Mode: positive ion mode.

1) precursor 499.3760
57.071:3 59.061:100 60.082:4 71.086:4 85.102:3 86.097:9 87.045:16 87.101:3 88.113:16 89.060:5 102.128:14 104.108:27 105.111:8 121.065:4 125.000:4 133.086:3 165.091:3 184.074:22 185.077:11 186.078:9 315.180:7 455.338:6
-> By mass alone: 104.108 C5H14NO+, 102.128 C6H16N+, 88.113 C5H14N+, 87.045 C4H7O2+, 86.097 C5H12N+. Often a marker: 104.108 (choline); isomers are possible. No formula scored well. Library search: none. Eluted at 1.7 min.

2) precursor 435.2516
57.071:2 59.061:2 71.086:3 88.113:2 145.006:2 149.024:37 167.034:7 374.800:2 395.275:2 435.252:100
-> By mass alone: 149.024 C8H5O3+, 88.113 C5H14N+, 59.061 C2H7N2+, 57.071 C4H9+. Often a marker: 149.024 (phthalate); isomers are possible. No formula scored well. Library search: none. Eluted at 1.6 min.

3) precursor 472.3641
57.071:14[C4H9+] 59.061:17 71.086:33[C5H11+] 85.102:30[C6H13+] 89.060:74 91.055:4[C7H7+] 93.071:11[C7H9+] 121.065:68[C8H9O+] 133.086:40 135.081:3 147.080:7[C10H11O+] 165.091:32[C10H13O2+] 177.113:5 209.118:12[C12H17O3+] 227.128:4 261.222:15 305.249:10 315.181:100[C16H27O6+] 316.183:8 455.337:56 456.339:8 472.365:7[precursor]
-> C26H50NO6+; most likely C26H46O6 as [M+NH4]+. No structure assigned. Confidence 0.73. Eluted at 1.6 min.

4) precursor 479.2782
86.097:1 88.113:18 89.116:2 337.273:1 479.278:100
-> Best ion formula, uncertain: C25H44KO6+. This ion alone may not settle the call. Eluted at 1.5 min.

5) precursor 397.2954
57.071:24[C4H9+] 59.061:22 71.086:62[C5H11+] 85.102:37[C6H13+] 89.060:67 91.055:5[C7H7+] 92.084:3 93.070:17[C7H9+] 95.050:5[C6H7O+] 121.065:100[C8H9O+] 122.069:3 133.086:20 147.081:7[C10H11O+] 165.091:41[C10H13O2+] 177.112:3 183.102:3 209.118:9[C12H17O3+] 247.206:3 271.154:89 272.157:6 291.232:6 397.295:7[precursor]
-> [M+H]+ of C23H40O5; a weak lead is nonoxynol 4, CCCCCCCCCc1ccc(OCCOCCOCCOCCO)cc1 or something close to it. Likely class: Phenol ethers. Confidence 0.51. Eluted at 1.5 min.
Possible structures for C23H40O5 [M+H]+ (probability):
CCCCCCC(C)(C)c1ccc(OCCOCCOCCOCCO)cc1, p=8%
nonoxynol 4, CCCCCCCCCc1ccc(OCCOCCOCCOCCO)cc1, p=7%
other, p=85%

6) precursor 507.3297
59.061:2 83.050:2[C5H7O+] 92.084:1 100.945:1 104.108:1 113.000:1 116.108:1 117.011:1 127.037:2[C4H8NaO3+] 147.021:1 155.069:2[C6H12NaO3+] 171.063:2[C6H12NaO4+] 213.053:2 259.014:2 337.023:1 393.087:1 421.222:1[C21H34NaO7+ loss of C6H14] 449.148:1 465.180:1 507.333:100[precursor]
-> C27H48NaO7+; most likely C27H48O7 as [M+Na]+. No structure assigned. A better scan would help confirm this. Confidence 0.89. Eluted at 1.6 min.
Possible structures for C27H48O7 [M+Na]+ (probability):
CCCCCCC(C)(C)c1ccc(OCCOCCOCCOCCOCCOCCO)cc1, p=39%
other, p=61%

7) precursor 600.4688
59.061:6 73.066:1 87.045:6[C4H7O2+] 89.060:100[C4H9O2+] 90.064:2 107.071:2 131.071:1 133.086:50[C6H13O3+] 134.090:2 177.112:15[C8H17O4+] 221.139:4 283.175:2 327.202:2 371.227:2 415.255:46 416.258:5 583.444:1 600.469:12[precursor]
-> [M+NH4]+ of C30H62O10; probably Polidocanol, CCCCCCCCCCCCOCCOCCOCCOCCOCCOCCOCCOCCOCCO or a near isomer. Likely class: Organooxygen compounds. Confidence 0.72. Eluted at 1.6 min.
Possible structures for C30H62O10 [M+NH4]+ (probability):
Polidocanol, CCCCCCCCCCCCOCCOCCOCCOCCOCCOCCOCCOCCOCCO, p=72%
other, p=28%

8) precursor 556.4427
59.061:6 87.045:4[C4H7O2+] 89.060:100[C4H9O2+] 90.064:2 107.071:2 133.086:47[C6H13O3+] 177.112:16[C8H17O4+] 221.138:3 239.150:1 283.176:3 327.202:3 371.228:59 372.231:5 556.444:10[precursor]
-> [M+NH4]+ of C28H58O9; probably Octaethylene glycol monododecyl ether, CCCCCCCCCCCCOCCOCCOCCOCCOCCOCCOCCOCCO or a near isomer. Likely class: Organooxygen compounds. Confidence 0.74. Eluted at 1.6 min.
Possible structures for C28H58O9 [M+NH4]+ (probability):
Octaethylene glycol monododecyl ether, CCCCCCCCCCCCOCCOCCOCCOCCOCCOCCOCCOCCO, p=74%
other, p=26%

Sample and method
Organism: Homo sapiens
Extract: chloroform/methanol (2:1)
Material: plasma
Method: positive mode (ESI+)
Project: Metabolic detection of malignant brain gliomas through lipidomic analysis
Keywords: Malignant brain gliomas, Lipidomics
